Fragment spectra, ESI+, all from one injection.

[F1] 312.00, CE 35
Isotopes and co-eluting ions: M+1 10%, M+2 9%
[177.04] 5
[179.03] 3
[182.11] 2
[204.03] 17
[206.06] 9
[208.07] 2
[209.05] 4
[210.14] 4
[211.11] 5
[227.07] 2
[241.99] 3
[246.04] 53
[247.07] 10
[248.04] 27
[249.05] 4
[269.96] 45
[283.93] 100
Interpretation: Likely inorganic or metal-containing ion. This scan alone may not settle the call. (p = 0.78). RT = 297 s

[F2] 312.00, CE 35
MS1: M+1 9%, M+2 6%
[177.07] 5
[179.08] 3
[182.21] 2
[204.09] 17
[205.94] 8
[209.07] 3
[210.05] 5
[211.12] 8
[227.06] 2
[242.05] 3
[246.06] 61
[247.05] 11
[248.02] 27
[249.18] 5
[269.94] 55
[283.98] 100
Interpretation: Likely inorganic or metal-containing ion. This scan alone may not settle the call. (p = 0.78). RT = 296 s

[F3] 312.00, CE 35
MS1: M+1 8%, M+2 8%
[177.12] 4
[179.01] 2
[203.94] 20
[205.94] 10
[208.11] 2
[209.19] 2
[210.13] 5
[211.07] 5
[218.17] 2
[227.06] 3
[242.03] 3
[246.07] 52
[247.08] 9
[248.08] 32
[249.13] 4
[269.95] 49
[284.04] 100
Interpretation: Likely inorganic or metal-containing ion. This scan alone may not settle the call. (p = 0.78). RT = 302 s

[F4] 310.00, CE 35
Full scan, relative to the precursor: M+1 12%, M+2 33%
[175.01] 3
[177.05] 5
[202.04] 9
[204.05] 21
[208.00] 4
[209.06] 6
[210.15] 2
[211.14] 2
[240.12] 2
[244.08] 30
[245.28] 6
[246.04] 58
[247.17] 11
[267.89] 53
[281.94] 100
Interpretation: Likely inorganic or metal-containing ion. This scan alone may not settle the call. (p = 0.78). RT = 297 s

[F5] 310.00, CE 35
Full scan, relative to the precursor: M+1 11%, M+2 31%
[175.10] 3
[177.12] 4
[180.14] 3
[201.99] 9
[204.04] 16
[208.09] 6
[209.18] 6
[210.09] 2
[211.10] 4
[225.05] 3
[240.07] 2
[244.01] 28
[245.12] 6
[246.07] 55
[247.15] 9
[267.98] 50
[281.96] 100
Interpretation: Likely inorganic or metal-containing ion. This scan alone may not settle the call. (p = 0.78). RT = 305 s

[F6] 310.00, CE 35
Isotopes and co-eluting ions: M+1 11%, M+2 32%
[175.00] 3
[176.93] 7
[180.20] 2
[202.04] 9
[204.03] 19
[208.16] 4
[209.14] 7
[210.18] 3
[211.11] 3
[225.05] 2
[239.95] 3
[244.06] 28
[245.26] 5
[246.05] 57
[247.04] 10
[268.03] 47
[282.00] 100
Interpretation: Likely inorganic or metal-containing ion. This scan alone may not settle the call. (p = 0.78). RT = 299 s

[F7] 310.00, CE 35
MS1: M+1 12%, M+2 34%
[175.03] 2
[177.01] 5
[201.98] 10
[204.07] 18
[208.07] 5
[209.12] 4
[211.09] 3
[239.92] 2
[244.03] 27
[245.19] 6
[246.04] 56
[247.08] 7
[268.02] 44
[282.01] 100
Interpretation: Likely inorganic or metal-containing ion. This scan alone may not settle the call. (p = 0.78). RT = 309 s

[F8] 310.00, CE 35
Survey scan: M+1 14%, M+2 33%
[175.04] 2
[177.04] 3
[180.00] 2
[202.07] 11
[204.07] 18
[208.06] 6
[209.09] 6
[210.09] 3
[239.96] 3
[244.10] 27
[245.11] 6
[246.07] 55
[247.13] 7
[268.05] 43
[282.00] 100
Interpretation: Likely inorganic or metal-containing ion. This scan alone may not settle the call. (p = 0.78). RT = 294 s

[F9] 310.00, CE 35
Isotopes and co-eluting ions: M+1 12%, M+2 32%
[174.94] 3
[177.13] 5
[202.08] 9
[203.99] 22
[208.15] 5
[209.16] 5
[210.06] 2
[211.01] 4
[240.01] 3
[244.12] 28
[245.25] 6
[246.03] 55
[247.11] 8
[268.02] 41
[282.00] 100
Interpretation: Likely inorganic or metal-containing ion. This scan alone may not settle the call. (p = 0.78). RT = 304 s

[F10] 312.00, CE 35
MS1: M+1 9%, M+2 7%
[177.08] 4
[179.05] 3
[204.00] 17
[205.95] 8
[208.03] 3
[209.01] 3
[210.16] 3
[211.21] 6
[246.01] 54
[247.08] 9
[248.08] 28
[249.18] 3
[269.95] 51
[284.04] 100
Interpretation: Likely inorganic or metal-containing ion. This scan alone may not settle the call. (p = 0.78). RT = 294 s

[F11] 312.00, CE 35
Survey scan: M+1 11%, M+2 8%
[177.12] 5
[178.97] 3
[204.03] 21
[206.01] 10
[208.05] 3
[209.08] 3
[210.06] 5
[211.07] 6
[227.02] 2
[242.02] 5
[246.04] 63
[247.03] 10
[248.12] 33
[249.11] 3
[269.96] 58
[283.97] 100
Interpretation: Likely inorganic or metal-containing ion. This scan alone may not settle the call. (p = 0.78). RT = 306 s

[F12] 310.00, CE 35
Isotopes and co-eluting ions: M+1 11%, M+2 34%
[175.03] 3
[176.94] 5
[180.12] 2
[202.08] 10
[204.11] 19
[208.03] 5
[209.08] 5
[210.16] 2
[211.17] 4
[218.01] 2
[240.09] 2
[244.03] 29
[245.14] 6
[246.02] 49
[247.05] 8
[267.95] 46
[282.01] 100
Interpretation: Likely inorganic or metal-containing ion. This scan alone may not settle the call. (p = 0.78). RT = 310 s

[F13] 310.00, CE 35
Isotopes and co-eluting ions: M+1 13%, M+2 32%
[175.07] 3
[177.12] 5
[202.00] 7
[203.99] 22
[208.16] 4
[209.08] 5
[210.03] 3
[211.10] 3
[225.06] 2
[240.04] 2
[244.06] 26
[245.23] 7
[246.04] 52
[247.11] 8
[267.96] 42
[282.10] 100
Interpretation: Likely inorganic or metal-containing ion. This scan alone may not settle the call. (p = 0.78). RT = 295 s

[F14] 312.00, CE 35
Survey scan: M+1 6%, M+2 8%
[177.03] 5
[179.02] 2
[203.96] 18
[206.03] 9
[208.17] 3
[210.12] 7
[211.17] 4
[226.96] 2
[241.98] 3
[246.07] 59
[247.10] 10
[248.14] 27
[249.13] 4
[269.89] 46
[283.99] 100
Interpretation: Likely inorganic or metal-containing ion. This scan alone may not settle the call. (p = 0.78). RT = 309 s

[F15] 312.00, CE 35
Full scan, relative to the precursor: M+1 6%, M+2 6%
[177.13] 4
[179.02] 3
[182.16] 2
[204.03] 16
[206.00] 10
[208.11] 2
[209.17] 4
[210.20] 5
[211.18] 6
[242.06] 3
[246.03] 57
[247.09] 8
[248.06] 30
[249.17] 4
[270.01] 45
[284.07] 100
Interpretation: Likely inorganic or metal-containing ion. This scan alone may not settle the call. (p = 0.78). RT = 293 s

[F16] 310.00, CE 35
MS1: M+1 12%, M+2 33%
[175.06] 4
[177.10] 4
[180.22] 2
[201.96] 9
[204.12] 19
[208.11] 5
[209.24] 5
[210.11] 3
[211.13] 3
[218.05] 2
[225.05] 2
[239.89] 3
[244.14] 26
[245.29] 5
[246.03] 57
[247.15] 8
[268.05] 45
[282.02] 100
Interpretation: Likely inorganic or metal-containing ion. This scan alone may not settle the call. (p = 0.78). RT = 307 s

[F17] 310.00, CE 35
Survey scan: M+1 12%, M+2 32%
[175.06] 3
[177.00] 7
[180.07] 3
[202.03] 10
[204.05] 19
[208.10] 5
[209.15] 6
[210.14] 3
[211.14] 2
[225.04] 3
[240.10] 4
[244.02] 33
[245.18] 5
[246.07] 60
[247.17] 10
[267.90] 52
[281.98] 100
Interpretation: Likely inorganic or metal-containing ion. This scan alone may not settle the call. (p = 0.78). RT = 302 s

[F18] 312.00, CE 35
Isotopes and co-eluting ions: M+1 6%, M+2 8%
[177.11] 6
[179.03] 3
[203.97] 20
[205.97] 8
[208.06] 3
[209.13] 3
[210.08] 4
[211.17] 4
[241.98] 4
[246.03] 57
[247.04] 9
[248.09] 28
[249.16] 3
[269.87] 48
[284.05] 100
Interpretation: Likely inorganic or metal-containing ion. This scan alone may not settle the call. (p = 0.78). RT = 304 s

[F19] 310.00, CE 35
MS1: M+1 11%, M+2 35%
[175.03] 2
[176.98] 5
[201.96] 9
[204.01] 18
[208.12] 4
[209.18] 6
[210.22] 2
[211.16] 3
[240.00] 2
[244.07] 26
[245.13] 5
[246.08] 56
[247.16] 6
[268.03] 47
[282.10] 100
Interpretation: Likely inorganic or metal-containing ion. This scan alone may not settle the call. (p = 0.78). RT = 300 s

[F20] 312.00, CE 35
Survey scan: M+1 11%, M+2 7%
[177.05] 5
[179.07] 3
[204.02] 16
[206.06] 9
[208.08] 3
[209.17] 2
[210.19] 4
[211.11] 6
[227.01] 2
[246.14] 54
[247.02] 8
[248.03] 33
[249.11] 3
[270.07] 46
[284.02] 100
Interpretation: Likely inorganic or metal-containing ion. This scan alone may not settle the call. (p = 0.78). RT = 299 s

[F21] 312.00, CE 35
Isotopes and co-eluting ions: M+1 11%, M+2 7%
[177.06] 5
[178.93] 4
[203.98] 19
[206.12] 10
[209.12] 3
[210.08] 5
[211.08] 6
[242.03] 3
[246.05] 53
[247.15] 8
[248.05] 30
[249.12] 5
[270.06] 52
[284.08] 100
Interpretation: Likely inorganic or metal-containing ion. This scan alone may not settle the call. (p = 0.78). RT = 301 s

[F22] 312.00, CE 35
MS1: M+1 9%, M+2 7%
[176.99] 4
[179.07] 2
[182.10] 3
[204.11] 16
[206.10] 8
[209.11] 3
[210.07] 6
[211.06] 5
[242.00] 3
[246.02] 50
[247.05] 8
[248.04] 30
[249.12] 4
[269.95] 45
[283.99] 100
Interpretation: Likely inorganic or metal-containing ion. (p = 0.80). RT = 307 s

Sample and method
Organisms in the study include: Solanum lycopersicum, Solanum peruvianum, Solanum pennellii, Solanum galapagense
Acquired on: LTQ-FT (Thermo Fisher Scientific)
Sample metadata: organism: Solanum peruvianum; cultivar: LA3858; tissue: fruit
Title: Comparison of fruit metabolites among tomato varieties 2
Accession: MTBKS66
